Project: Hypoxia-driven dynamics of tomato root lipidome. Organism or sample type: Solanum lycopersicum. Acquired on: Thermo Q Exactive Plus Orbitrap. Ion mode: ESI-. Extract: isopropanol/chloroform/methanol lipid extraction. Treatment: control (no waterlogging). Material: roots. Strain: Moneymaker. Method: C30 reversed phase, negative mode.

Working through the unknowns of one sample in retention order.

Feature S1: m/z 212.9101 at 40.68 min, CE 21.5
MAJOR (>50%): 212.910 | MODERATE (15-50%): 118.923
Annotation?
Reads as inorganic or metal-containing ion. (p = 0.80)

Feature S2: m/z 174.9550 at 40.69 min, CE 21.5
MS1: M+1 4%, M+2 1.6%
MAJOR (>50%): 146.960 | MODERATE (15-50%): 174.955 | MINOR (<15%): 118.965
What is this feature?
Reads as inorganic or metal-containing ion. (p = 0.80)

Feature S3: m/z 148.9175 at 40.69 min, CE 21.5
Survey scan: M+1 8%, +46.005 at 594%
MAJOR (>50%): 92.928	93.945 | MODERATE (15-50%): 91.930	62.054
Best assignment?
Reads as inorganic or metal-containing ion. (p = 0.80)
